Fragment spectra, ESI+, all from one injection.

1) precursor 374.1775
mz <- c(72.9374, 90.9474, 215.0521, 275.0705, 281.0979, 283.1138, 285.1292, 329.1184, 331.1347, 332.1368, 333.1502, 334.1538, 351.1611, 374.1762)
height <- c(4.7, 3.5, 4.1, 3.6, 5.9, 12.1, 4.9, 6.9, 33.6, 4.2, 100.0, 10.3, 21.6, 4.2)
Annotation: Reads as metal adduct ion. It comes off at 380 s.

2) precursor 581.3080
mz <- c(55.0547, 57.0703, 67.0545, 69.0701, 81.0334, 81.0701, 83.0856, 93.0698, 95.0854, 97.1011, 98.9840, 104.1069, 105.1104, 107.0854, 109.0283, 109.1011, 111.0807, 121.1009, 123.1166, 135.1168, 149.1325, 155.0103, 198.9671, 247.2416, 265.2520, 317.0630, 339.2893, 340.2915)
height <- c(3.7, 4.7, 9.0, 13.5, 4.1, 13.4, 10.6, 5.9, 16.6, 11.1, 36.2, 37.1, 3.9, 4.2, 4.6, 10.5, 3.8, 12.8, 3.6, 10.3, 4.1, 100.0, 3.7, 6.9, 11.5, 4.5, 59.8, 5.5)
ion <- c(NA, "C4H9+", "C5H7+", "C5H9+", "C5H5O+", "C6H9+", "C6H11+", "C7H9+", "C7H11+", "C7H13+", "H4O4P+", NA, NA, "C8H11+", "C6H5O2+", "C8H13+", NA, "C9H13+", NA, "C10H15+", "C11H17+", "C3H8O5P+", NA, "C18H31+", "C18H33O+", "C9H18O10P+", "C21H39O3+", NA)
Annotation: Tentatively the lipid LPI 18:1 (C27H51O12P, [M+H-H2O]+). It comes off at 374 s.

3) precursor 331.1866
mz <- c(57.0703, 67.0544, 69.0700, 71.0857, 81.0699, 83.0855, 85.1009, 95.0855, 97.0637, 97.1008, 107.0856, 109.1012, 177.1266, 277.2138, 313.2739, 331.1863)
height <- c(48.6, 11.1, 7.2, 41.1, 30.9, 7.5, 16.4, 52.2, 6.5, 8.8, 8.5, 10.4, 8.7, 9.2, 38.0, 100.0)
ion <- c("C4H9+", "C5H7+", "C5H9+", "C5H11+", "C6H9+", "C6H11+", "C6H13+", "C7H11+", "C6H9O+", "C7H13+", "C8H11+", "C8H13+", "C12H17O+", NA, NA, "precursor")
Annotation: Ion formula probably C18H28NaO4+. It comes off at 376 s.
Possible structures for C18H28O4 [M+Na]+ (probability): 5-O-Methylembelin, CCCCCCCCCCCC1=C(O)C(=O)C=C(OC)C1=O, p=22%; none of these, p=78%

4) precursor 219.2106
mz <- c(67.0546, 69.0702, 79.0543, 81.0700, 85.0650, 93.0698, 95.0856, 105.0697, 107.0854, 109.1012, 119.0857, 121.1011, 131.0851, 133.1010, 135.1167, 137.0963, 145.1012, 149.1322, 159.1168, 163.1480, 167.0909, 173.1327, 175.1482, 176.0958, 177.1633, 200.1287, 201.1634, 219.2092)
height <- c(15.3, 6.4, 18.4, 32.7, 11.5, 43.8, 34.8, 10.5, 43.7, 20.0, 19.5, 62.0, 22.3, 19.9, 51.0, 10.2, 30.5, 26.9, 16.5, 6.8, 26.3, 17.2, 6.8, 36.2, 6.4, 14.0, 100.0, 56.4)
ion <- c("C5H7+", "C5H9+", "C6H7+", "C6H9+", NA, "C7H9+", "C7H11+", "C8H9+", "C8H11+", "C8H13+", "C9H11+", "C9H13+ (C7H14 lost)", NA, "C10H13+ (C6H14 lost)", "C10H15+ (C6H12 lost)", NA, NA, "C11H17+ (C5H10 lost)", NA, "C12H19+ (C4H8 lost)", NA, NA, "C13H19+ (C3H8 lost)", NA, "C13H21+ (C3H6 lost)", NA, NA, "precursor")
Annotation: Composition C16H27+; not identified further. It comes off at 386 s.

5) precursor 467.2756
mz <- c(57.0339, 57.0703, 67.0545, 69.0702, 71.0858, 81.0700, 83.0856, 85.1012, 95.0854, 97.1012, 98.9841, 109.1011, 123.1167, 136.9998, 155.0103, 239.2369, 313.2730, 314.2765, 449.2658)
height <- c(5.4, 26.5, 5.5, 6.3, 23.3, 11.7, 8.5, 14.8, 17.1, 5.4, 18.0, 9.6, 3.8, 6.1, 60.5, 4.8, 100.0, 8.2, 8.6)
ion <- c("C3H5O+", "C4H9+", "C5H7+", "C5H9+", "C5H11+", "C6H9+", "C6H11+", "C6H13+", "C7H11+", "C7H13+", "H4O4P+", "C8H13+", NA, "C3H6O4P+", "C3H8O5P+", "C16H31O+", "C19H37O3+", NA, "C22H42O7P+ (H2O lost)")
Annotation: Ion formula probably C22H44O8P+. Class: Glycerophospholipids. It comes off at 384 s.

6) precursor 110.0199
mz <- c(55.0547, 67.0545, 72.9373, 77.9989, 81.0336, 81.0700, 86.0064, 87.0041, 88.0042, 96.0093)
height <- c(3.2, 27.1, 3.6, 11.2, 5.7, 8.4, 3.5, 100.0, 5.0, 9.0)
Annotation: Not annotated. It comes off at 371 s.

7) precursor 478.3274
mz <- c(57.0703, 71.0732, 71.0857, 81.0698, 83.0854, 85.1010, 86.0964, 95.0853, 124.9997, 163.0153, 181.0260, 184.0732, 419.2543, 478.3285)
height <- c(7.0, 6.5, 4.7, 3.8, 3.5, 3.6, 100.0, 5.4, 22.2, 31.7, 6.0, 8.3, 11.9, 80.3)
ion <- c("C4H9+", NA, "C5H11+", NA, NA, NA, "C5H12N+", "C7H11+", "C2H6O4P+", "C5H8O4P+", "C5H10O5P+", "C5H15NO4P+", "C21H40O6P+ (C3H9N lost)", "precursor")
Annotation: Likely the lipid LPC 16:0 (C24H50NO7P, [M+H-H2O]+). It comes off at 375 s.

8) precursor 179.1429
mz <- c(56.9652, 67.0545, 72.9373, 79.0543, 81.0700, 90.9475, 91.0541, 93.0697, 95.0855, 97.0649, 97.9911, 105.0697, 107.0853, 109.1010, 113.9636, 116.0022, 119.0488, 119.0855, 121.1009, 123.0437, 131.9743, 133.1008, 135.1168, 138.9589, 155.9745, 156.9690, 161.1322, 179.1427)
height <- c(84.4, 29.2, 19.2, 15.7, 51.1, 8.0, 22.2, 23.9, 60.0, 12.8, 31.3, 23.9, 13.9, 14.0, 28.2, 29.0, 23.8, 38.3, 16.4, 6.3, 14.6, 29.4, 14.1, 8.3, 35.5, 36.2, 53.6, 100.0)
ion <- c(NA, "C5H7+", NA, "C6H7+", "C6H9+ (C6H10O lost)", NA, "C7H7+ (C5H12O lost)", "C7H9+ (C5H10O lost)", "C7H11+ (C5H8O lost)", "C6H9O+ (C6H10 lost)", NA, "C8H9+ (C4H10O lost)", "C8H11+ (C4H8O lost)", "C8H13+ (C4H6O lost)", NA, NA, NA, "C9H11+ (C3H8O lost)", "C9H13+ (C3H6O lost)", NA, NA, "C10H13+ (C2H6O lost)", "C10H15+ (C2H4O lost)", NA, NA, NA, "C12H17+ (H2O lost)", "precursor")
Annotation: Ion C12H19O+, likely [M+H]+ of C12H18O; structure open. It comes off at 383 s.
Possible structures for C12H18O [M+H]+ (probability): 2-cyclohexylidenecyclohexan-1-one, O=C1CCCCC1=C1CCCCC1, p=35%; dodeca-2,4,6-trienal, CCCCCC=CC=CC=CC=O, p=5%; none of these, p=60%

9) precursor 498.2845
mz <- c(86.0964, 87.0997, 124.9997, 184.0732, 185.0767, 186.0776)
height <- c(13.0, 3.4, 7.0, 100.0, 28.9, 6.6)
ion <- c("C5H12N+", NA, "C2H6O4P+", "C5H15NO4P+", NA, NA)
Annotation: Likely the lipid LPS 16:0 (C22H44NO9P, [M+H]+). This scan alone may not settle the call. It comes off at 368 s.

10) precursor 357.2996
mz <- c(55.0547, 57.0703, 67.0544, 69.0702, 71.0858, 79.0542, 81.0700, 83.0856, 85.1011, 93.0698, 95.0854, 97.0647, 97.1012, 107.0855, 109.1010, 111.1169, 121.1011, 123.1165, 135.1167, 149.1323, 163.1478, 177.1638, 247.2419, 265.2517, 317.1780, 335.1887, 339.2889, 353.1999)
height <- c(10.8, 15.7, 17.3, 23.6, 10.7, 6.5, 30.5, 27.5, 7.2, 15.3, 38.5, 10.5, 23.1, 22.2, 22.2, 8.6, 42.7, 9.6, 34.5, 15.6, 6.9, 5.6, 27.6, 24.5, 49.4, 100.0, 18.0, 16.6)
ion <- c("C4H7+", "C4H9+", "C5H7+", "C5H9+", "C5H11+", "C6H7+", "C6H9+", "C6H11+", "C6H13+", "C7H9+", "C7H11+", "C6H9O+", "C7H13+", "C8H11+", "C8H13+", "C8H15+", "C9H13+", "C9H15+", "C10H15+", "C11H17+", "C12H19+", "C13H21+", "C18H31+", "C18H33O+ (C3H8O3 lost)", NA, NA, "C21H39O3+ (H2O lost)", NA)
Annotation: Composition C21H41O4+; not identified further. Class: Glycerolipids. It comes off at 379 s.

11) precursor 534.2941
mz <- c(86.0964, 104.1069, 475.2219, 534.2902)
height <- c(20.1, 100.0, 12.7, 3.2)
ion <- c("C5H12N+", "C5H14NO+", "C21H41KO7P+ (C3H9N lost)", "precursor")
Annotation: Likely the lipid LPC 16:0 (C24H50NO7P, [M+K]+). It comes off at 376 s.

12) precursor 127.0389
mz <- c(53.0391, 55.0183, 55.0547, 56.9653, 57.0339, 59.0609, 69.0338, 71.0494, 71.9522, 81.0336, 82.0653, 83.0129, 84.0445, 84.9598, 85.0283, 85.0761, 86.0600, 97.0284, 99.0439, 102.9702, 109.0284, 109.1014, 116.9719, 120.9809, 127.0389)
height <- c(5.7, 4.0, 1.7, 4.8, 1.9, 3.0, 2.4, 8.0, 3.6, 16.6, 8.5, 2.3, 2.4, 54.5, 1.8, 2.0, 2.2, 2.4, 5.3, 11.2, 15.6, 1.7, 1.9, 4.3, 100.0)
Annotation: Ion formula probably C6H7O3+. It comes off at 384 s.

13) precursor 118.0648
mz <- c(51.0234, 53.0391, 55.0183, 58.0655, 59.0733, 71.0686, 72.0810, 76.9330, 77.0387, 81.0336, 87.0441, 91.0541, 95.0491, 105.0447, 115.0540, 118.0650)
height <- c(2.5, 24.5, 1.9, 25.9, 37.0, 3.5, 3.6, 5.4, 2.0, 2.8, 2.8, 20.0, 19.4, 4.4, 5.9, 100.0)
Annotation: Composition C8H8N+; not identified further. May be an in-source fragment. It comes off at 382 s.

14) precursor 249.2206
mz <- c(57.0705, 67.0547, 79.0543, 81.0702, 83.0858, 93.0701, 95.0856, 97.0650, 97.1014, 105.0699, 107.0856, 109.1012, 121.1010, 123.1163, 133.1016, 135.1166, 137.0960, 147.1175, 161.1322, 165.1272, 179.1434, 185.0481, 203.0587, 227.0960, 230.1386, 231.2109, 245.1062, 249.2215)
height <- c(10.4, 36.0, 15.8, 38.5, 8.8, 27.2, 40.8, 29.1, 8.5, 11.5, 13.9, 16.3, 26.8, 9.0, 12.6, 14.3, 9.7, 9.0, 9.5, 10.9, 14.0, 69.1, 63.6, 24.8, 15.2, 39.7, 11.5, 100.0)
ion <- c("C4H9+", "C5H7+", "C6H7+", "C6H9+", "C6H11+", "C7H9+", "C7H11+", "C6H9O+", "C7H13+", "C8H9+", "C8H11+", "C8H13+", "C9H13+", "C9H15+", "C10H13+", "C10H15+", "C9H13O+", "C11H15+", "C12H17+ (C5H12O lost)", "C11H17O+ (C6H12 lost)", "C12H19O+ (C5H10 lost)", NA, NA, NA, NA, "C17H27+ (H2O lost)", NA, "precursor")
Annotation: Composition C17H29O+; not identified further. It comes off at 377 s.

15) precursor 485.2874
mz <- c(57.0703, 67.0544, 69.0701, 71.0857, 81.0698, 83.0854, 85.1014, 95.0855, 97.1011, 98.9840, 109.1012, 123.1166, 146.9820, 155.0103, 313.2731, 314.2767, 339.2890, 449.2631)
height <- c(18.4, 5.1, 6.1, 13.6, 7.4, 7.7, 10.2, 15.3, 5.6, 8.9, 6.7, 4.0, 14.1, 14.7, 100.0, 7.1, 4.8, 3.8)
ion <- c("C4H9+", "C5H7+", "C5H9+", "C5H11+", "C6H9+", "C6H11+", "C6H13+", "C7H11+", "C7H13+", "H4O4P+", "C8H13+", "C9H15+", NA, "C3H8O5P+", "C19H37O3+", NA, "C21H39O3+", NA)
Annotation: Tentatively the lipid LPG 16:0 (C22H45O9P, [M+H]+). It comes off at 385 s.

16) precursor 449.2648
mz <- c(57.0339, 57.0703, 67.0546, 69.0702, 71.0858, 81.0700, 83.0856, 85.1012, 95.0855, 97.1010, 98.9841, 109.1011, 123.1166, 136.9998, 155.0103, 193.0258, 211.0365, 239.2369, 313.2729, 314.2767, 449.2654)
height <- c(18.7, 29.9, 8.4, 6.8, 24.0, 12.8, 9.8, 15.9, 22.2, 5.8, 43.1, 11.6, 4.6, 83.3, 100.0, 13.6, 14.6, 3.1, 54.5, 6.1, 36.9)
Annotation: Formula candidates: C22H42O7P+ (97% of fragment height). Fragments with one fitting formula: 109.1011 C8H13+, 97.1010 C7H13+, 95.0855 C7H11+, 85.1012 C6H13+, 83.0856 C6H11+, 81.0700 C6H9+, 71.0858 C5H11+, 69.0702 C5H9+, 67.0546 C5H7+, 57.0703 C4H9+, 57.0339 C3H5O+. It comes off at 383 s.

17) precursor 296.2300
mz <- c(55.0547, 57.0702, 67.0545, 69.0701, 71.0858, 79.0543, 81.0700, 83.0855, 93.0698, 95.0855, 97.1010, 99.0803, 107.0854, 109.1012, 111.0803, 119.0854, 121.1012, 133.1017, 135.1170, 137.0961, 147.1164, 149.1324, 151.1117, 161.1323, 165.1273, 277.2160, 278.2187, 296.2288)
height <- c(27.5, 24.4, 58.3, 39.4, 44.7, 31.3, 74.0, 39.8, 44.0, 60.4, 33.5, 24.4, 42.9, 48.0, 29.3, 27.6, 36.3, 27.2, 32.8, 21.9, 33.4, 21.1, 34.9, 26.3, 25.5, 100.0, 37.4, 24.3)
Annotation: Composition C18H31O3+; not identified further. The selected precursor is its M+1 isotope peak. It comes off at 383 s.

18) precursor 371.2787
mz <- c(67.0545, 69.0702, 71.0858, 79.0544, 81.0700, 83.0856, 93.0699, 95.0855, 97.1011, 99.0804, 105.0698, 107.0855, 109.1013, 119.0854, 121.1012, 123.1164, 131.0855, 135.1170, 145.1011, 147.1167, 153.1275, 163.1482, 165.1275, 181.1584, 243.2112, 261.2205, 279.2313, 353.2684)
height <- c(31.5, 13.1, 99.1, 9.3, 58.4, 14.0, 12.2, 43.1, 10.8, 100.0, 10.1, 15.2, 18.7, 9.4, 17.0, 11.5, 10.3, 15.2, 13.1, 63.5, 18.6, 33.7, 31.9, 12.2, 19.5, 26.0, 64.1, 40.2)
ion <- c("C5H7+", "C5H9+", "C5H11+", "C6H7+", "C6H9+", "C6H11+", "C7H9+", "C7H11+", "C7H13+", "C6H11O+", "C8H9+", "C8H11+", "C8H13+", "C9H11+", "C9H13+", "C9H15+", "C10H11+", "C10H15+", "C11H13+", "C11H15+", "C10H17O+", "C12H19+", "C11H17O+", "C12H21O+", "C18H27+", "C18H29O+", "C18H31O2+ (C3H8O3 lost)", "C21H37O4+ (H2O lost)")
Annotation: Likely the lipid MG 18:2;O (C21H38O5, [M+H]+). It comes off at 383 s.

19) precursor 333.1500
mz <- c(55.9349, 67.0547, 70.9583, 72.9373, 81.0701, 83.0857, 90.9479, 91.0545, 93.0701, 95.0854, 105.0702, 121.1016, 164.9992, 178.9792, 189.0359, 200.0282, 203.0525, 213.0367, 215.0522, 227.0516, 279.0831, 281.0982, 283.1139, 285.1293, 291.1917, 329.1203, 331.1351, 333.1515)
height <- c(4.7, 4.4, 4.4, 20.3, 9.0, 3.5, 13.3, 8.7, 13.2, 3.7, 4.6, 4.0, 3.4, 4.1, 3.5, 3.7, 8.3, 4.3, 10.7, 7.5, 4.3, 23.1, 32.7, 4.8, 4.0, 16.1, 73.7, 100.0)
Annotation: Fragments with one fitting formula: 121.1016 C9H13+, 105.0702 C8H9+, 95.0854 C7H11+, 93.0701 C7H9+, 91.0545 C7H7+, 81.0701 C6H9+, 67.0547 C5H7+. It comes off at 379 s.

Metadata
Source given for the study: C57BL/6N
Acquired on: Q Exactive
Preparation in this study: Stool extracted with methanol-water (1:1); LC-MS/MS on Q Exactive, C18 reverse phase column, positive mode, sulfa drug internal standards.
Time: post stress
Extract: methanol-water (1:1)
Material: control food
Method: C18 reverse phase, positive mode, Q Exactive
Latitude and longitude as deposited: 42.06 N, 87.67 W
Project: ONR Primary - Stool
